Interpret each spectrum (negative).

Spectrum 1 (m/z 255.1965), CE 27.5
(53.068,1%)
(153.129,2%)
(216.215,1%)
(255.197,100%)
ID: C15H27O3-; most likely C15H28O3 as [M-H]-. No structure assigned.
Peaks:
- m/z 153.129 C10H17O-
- m/z 255.197 precursor

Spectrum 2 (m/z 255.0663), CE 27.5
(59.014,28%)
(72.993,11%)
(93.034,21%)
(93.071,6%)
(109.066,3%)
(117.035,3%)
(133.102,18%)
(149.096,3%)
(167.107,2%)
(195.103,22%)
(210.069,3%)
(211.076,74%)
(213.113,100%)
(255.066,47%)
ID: C15H11O4-; most likely C15H12O4 as [M-H]-. No structure assigned.

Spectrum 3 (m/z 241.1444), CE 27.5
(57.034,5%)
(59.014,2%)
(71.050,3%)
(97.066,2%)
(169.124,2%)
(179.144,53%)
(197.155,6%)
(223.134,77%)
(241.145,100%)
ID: Tentatively the lipid FA 13:2;O2 (C13H22O4, [M-H]-).
Peaks:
- m/z 57.034 C3H5O-
- m/z 179.144 C12H19O- (CH2O3 lost)
- m/z 197.155 C12H21O2- (CO2 lost)
- m/z 223.134 C13H19O3- (H2O lost)
- m/z 241.145 precursor

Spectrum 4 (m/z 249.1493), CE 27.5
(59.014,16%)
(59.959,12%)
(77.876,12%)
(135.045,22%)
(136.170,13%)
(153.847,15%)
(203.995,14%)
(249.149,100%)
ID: Best ion formula, uncertain: C15H21O3-.

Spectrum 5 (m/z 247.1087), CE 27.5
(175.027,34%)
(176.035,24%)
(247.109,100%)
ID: C13H15N2O3-; most likely C13H16N2O3 as [M-H]-. No structure assigned.
Peaks:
- m/z 175.027 C9H5NO3-•
- m/z 176.035 C9H6NO3- (C4H9N lost)
- m/z 247.109 precursor

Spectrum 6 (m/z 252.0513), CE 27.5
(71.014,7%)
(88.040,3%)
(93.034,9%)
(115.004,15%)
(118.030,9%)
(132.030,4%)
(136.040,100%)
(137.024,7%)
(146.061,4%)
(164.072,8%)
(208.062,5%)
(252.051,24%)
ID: Likely N-Salicyloylaspartic acid, O=C(O)CC(NC(=O)c1ccccc1O)C(=O)O (C11H11NO6, [M-H]-).
Peaks:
- m/z 71.014 C3H3O2-
- m/z 93.034 C6H5O- from *c1ccccc1O
- m/z 115.004 C4H3O4- from *C(CC(=O)O)C(=O)O
- m/z 118.030 C7H4NO-
- m/z 136.040 C7H6NO2- from *NC(=O)c1ccccc1O
- m/z 137.024 C7H5O3-
- m/z 164.072 C9H10NO2- (C2O4 lost)
- m/z 208.062 C10H10NO4- (CO2 lost)
- m/z 252.051 precursor
Candidates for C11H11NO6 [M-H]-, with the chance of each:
- N-Salicyloylaspartic acid, O=C(O)CC(NC(=O)c1ccccc1O)C(=O)O 0.74
- other 0.26

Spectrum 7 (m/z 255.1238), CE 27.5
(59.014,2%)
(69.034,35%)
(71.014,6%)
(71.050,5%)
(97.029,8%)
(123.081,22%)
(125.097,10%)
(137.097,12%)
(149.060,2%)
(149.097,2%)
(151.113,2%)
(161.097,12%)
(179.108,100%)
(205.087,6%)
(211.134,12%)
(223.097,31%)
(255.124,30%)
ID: Tentatively the lipid FA 12:3;O3 methyl ester (C13H20O5, [M-H]-).
Peaks:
- m/z 69.034 C4H5O-
- m/z 71.014 C3H3O2-
- m/z 71.050 C4H7O-
- m/z 97.029 C5H5O2-
- m/z 123.081 C8H11O-
- m/z 125.097 C8H13O-
- m/z 137.097 C9H13O-
- m/z 161.097 C11H13O- (C2H6O4 lost)
- m/z 179.108 C11H15O2- (C2H4O3 lost)
- m/z 205.087 C12H13O3- (CH6O2 lost)
- m/z 211.134 C12H19O3- (CO2 lost)
- m/z 223.097 C12H15O4- (CH4O lost)
- m/z 255.124 precursor

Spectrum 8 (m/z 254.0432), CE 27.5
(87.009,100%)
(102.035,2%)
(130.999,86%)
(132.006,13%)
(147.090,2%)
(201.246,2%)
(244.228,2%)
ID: Low-mass fragments fit 87.009 C3H3O3-. Tentative formulas, best first: C7H13NO7P- 0.56.

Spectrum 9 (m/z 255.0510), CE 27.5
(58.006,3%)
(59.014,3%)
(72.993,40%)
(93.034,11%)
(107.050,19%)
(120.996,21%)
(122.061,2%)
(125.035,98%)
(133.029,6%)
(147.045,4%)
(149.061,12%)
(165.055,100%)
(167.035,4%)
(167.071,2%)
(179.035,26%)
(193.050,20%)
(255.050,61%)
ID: Low-mass fragments fit 125.035 C5H5N2O2-, 107.050 C7H7O-, 93.034 C6H5O-, 72.993 C2HO3-.

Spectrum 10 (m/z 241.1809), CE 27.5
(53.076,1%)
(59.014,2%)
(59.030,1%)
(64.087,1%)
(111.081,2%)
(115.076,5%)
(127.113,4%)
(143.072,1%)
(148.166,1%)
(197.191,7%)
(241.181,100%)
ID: Tentatively the lipid FA 14:1;O (C14H26O3, [M-H]-).
Peaks:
- m/z 59.014 C2H3O2-
- m/z 111.081 C7H11O-
- m/z 115.076 C6H11O2-
- m/z 127.113 C8H15O-
- m/z 143.072 C7H11O3- (C7H14 lost)
- m/z 197.191 C13H25O- (CO2 lost)
- m/z 241.181 precursor

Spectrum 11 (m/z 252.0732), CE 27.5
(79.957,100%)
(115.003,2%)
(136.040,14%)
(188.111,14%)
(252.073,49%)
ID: Tentative formulas, best first: C9H18NO3S2- 0.71. The first would be C9H19NO3S2 as [M-H]-. If C9H18NO3S2-: peaks explained: 188.111 C9H18NOS-, 136.040 C7H6NO2-.

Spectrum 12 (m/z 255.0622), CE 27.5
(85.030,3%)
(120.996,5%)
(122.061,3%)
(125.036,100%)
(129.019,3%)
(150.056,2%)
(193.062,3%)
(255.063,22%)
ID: Tentatively Cc1cn(C2CC(O)C(C(=O)O)O2)c(=O)[nH]c1=O or a related isomer (C10H12N2O6, [M-H]-).
Peaks:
- m/z 125.036 C5H5N2O2-
- m/z 255.063 precursor
Candidates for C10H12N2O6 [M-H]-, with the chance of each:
- Cc1cn(C2CC(O)C(C(=O)O)O2)c(=O)[nH]c1=O 0.36
- Cc1cn(C2CC3OOOCC3O2)c(=O)[nH]c1=O 0.11
- Cc1cn(C2OC(CO)=C(O)C2O)c(=O)[nH]c1=O 0.06
- other 0.47

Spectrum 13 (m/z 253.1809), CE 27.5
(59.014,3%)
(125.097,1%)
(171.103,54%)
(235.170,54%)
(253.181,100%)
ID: C15H25O3-; most likely C15H26O3 as [M-H]-. No structure assigned.
Peaks:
- m/z 59.014 C2H3O2-
- m/z 171.103 C9H15O3- (C6H10 lost)
- m/z 235.170 C15H23O2- (H2O lost)
- m/z 253.181 precursor

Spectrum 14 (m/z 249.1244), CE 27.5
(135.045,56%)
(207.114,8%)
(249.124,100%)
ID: C13H17N2O3-; most likely C13H18N2O3 as [M-H]-. No structure assigned.
Peaks:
- m/z 135.045 C8H7O2-
- m/z 207.114 C11H15N2O2- (C2H2O lost)
- m/z 249.124 precursor
Candidates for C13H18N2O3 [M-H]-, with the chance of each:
- Caffeoyl putrescin, NCCCCNC(=O)C=Cc1ccc(O)c(O)c1 0.22
- other 0.78

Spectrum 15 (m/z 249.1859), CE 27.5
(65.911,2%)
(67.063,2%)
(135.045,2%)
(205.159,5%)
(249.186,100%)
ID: C16H25O2-; most likely C16H26O2 as [M-H]-. No structure assigned.

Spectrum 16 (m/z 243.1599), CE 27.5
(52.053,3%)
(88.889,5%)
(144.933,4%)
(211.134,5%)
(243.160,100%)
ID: Composition C13H23O4-; not identified further.

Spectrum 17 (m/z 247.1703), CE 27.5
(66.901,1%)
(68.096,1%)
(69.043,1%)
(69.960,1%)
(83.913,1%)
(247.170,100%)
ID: Best ion formula, uncertain: C16H23O2-.

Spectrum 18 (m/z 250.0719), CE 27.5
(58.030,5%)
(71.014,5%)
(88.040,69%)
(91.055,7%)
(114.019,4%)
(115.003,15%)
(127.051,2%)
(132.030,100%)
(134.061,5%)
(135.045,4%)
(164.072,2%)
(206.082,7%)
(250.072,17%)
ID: Likely Phenylacetylaspartic acid, O=C(O)CC(NC(=O)Cc1ccccc1)C(=O)O (C12H13NO5, [M-H]-). Class: Carboxylic acids and derivatives.
Peaks:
- m/z 58.030 C2H4NO-
- m/z 71.014 C3H3O2-
- m/z 88.040 C3H6NO2-
- m/z 91.055 C7H7- from *Cc1ccccc1
- m/z 115.003 C4H3O4- from *C(CC(=O)O)C(=O)O
- m/z 132.030 C4H6NO4- from *NC(CC(=O)O)C(=O)O
- m/z 134.061 C8H8NO- from *NC(=O)Cc1ccccc1
- m/z 135.045 C8H7O2-
- m/z 206.082 C11H12NO3- (CO2 lost)
- m/z 250.072 precursor
Candidates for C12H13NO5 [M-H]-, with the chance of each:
- Phenylacetylaspartic acid, O=C(O)CC(NC(=O)Cc1ccccc1)C(=O)O 0.85
- other 0.15

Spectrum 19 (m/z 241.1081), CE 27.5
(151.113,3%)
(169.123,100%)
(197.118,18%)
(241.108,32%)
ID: Tentatively the lipid FA 12:3;O3 (C12H18O5, [M-H]-).
Peaks:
- m/z 169.123 C10H17O2- (C2O3 lost)
- m/z 197.118 C11H17O3- (CO2 lost)
- m/z 241.108 precursor

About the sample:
Study organism: Selaginella moellendorffii
Instrument: Q Exactive
Data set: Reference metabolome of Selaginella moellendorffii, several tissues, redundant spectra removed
